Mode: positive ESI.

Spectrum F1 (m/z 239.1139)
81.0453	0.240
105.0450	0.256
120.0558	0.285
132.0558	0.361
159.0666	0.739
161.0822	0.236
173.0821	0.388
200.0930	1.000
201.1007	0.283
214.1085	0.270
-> Small ions: 132.0558 C7H6N3+, 120.0558 C6H6N3+, 105.0450 C6H5N2+, 81.0453 C4H5N2+. RT = 21.5 min

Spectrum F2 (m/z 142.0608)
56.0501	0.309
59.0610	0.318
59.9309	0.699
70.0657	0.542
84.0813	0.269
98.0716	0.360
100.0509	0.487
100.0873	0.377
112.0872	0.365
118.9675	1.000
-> Ion C5H8N3O2+, likely [M+H]+ of C5H7N3O2; structure open. RT = 22.2 min

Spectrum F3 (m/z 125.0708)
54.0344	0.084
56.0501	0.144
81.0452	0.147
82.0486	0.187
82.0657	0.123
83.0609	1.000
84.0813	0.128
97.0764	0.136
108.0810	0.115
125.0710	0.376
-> Ion C6H9N2O+, likely [M+H]+ of C6H8N2O; structure open. RT = 22.5 min.
Fragment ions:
m/z 54.0344 C3H4N+ (loss of C3H5NO)
m/z 56.0501 C3H6N+ (loss of C3H3NO)
m/z 81.0452 C4H5N2+ (loss of C2H4O)
m/z 82.0657 C5H8N+ (loss of HNCO)
m/z 83.0609 C4H7N2+ (loss of C2H2O)
m/z 97.0764 C5H9N2+ (loss of CO)
m/z 125.0710 C6H9N2O+ precursor

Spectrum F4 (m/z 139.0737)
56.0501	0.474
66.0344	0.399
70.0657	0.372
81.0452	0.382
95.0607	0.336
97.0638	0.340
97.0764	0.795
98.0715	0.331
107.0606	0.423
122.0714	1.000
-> Neutral losses: C2H2O to 97.0638. Small ions: 122.0714 C6H8N3+, 107.0606 C6H7N2+, 98.0715 C4H8N3+, 97.0764 C5H9N2+, 95.0607 C5H7N2+, 81.0452 C4H5N2+, 70.0657 C4H8N+, 66.0344 C4H4N+. RT = 22.8 min

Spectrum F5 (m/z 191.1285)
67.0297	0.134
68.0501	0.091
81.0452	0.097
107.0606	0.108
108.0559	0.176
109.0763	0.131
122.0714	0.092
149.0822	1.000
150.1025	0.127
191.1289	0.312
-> Ion C10H15N4+, likely [M+H]+ of C10H14N4; structure open. RT = 22.9 min.
Fragment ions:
m/z 67.0297 C3H3N2+
m/z 68.0501 C4H6N+
m/z 81.0452 C4H5N2+
m/z 107.0606 C6H7N2+ (loss of C4H8N2)
m/z 108.0559 C5H6N3+ (loss of C5H9N)
m/z 109.0763 C6H9N2+ (loss of C4H6N2)
m/z 122.0714 C6H8N3+ (loss of C4H7N)
m/z 149.0822 C7H9N4+ (loss of C3H6)
m/z 150.1025 C8H12N3+ (loss of C2H3N)
m/z 191.1289 C10H15N4+ precursor

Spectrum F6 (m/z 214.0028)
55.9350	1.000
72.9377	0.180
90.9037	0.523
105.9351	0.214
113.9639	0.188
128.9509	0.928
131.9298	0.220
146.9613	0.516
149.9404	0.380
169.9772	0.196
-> Likely inorganic or metal-containing ion. RT = 23.2 min

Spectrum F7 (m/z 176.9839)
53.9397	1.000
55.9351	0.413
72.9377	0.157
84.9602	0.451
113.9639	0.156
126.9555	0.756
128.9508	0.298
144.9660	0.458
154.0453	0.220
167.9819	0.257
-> Likely inorganic or metal-containing ion. RT = 23.2 min

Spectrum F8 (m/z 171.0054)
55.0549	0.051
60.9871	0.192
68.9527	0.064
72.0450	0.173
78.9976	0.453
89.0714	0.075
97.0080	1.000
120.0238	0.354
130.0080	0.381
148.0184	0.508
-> No confident match or formula. RT = 23.4 min

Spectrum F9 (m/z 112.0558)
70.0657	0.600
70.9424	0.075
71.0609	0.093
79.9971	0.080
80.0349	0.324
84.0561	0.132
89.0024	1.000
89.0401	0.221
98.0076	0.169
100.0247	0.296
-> Unassigned. RT = 23.6 min

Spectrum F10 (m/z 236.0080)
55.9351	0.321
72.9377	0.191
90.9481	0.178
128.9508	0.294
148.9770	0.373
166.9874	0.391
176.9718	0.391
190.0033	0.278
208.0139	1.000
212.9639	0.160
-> Likely inorganic or metal-containing ion. RT = 23.6 min

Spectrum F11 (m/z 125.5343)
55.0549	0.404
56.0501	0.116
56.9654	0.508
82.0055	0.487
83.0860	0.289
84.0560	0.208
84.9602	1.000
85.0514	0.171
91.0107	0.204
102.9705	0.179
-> Not annotated. RT = 23.8 min

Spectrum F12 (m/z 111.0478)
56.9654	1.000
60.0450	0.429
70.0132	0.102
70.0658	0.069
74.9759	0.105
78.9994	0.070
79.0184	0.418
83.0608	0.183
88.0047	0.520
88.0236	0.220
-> No confident match or formula. RT = 24.0 min

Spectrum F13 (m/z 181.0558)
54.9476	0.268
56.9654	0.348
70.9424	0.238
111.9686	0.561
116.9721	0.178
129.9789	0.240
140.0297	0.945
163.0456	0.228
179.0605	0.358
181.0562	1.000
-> Neutral losses: H2O to 163.0456. RT = 24.0 min

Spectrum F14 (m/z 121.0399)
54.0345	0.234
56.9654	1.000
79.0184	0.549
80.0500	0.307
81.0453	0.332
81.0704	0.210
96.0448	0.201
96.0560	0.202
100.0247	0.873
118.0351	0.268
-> Small ions: 81.0453 C4H5N2+, 79.0184 C5H3O+, 54.0345 C3H4N+. RT = 24.0 min

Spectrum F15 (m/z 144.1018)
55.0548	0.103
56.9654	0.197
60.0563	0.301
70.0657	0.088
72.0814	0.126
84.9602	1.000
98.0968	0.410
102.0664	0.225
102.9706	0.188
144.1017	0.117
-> The ion is C7H14NO2+. RT = 24.1 min

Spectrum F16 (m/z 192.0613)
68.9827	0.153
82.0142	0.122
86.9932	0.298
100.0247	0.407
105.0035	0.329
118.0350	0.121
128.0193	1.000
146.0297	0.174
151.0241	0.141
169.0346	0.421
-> Not annotated. RT = 24.2 min

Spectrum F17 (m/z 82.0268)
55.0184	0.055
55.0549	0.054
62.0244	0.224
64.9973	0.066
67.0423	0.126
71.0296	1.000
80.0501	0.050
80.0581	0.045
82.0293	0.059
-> Unknown. RT = 24.2 min

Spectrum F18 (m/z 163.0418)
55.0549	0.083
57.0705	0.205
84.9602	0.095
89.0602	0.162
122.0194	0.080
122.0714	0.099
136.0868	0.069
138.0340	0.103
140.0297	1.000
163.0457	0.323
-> Small ions: 89.0602 C4H9O2+, 57.0705 C4H9+, 55.0549 C4H7+. RT = 24.7 min

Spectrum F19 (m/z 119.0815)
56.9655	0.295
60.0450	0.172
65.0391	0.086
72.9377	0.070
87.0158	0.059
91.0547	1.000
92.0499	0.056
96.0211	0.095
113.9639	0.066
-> Tentative composition C4H11N2O2+. Much of the strong signal is not assigned to this ion. RT = 24.8 min

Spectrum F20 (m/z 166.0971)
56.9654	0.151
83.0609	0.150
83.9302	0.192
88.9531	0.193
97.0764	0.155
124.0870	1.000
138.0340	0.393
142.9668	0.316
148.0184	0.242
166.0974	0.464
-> Ion C8H12N3O+, likely [M+H]+ of C8H11N3O; structure open. RT = 24.8 min.
Fragment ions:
m/z 83.0609 C4H7N2+ (loss of C4H5NO)
m/z 97.0764 C5H9N2+ (loss of C3H3NO)
m/z 124.0870 C6H10N3+ (loss of C2H2O)
m/z 166.0974 C8H12N3O+ precursor
Chance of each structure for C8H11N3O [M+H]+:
CC(=O)Nc1nc(N)ccc1C (in silico) 8%
CC(=O)Nc1ccc(C)c(N)n1 (in silico) 4%
CC(=O)Nc1cc(C)cc(N)n1 (in silico) 4%
something else 84%

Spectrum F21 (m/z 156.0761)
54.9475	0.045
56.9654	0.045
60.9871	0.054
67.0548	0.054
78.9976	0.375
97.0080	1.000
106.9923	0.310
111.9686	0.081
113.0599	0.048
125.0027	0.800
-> Tentative composition C6H10N3O2+. This scan alone may not settle the call. Much of the strong signal is not assigned to this ion. RT = 24.9 min

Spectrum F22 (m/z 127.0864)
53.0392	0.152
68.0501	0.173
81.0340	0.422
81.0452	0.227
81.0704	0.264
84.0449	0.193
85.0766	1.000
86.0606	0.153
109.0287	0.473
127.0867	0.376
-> Ion C6H11N2O+, likely [M+H]+ of C6H10N2O; structure open. RT = 24.9 min.
Fragment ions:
m/z 53.0392 C4H5+ (loss of C2H6N2O)
m/z 68.0501 C4H6N+ (loss of C2H5NO)
m/z 81.0340 C5H5O+ (loss of CH6N2)
m/z 81.0452 C4H5N2+ (loss of C2H6O)
m/z 84.0449 C4H6NO+ (loss of C2H5N)
m/z 85.0766 C4H9N2+ (loss of C2H2O)
m/z 86.0606 C4H8NO+ (loss of C2H3N)
m/z 127.0867 C6H11N2O+ precursor

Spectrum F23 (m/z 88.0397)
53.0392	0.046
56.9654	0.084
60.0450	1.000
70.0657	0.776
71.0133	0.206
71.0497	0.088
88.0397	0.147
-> Ion C3H6NO2+, likely [M+H]+ of C3H5NO2; structure open. RT = 24.9 min.
Fragment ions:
m/z 60.0450 C2H6NO+ (loss of CO)
m/z 71.0133 C3H3O2+ (loss of NH3)
m/z 88.0397 C3H6NO2+ precursor
Chance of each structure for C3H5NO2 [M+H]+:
Dehydroalanine, C=C(N)C(=O)O 14%
2-Oxazolidinone, O=C1NCCO1 14%
Pyruvamide, CC(=O)C(N)=O 12%
2-iminiopropanoate, CC(=N)C(=O)O 6%
3-hydroxy-3-methylaziridin-2-one, CC1(O)NC1=O 3%
something else 51%

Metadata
Species: Arabidopsis thaliana
Acquired on: Q Exactive
Study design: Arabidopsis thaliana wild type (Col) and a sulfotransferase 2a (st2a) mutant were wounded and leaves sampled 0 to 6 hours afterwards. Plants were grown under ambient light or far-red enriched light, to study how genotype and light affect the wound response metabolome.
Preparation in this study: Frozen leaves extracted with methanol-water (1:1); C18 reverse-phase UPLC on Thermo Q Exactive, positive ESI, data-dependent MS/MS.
This injection: method: C18 reverse phase, positive ESI, Q Exactive; genotype: wild type (Col); extract: methanol-water (1:1); time: 0 h after wounding; material: leaves; treatment: wounding; setting: ambient light
Study: Athaliana WT mutant 0-6h positive mode
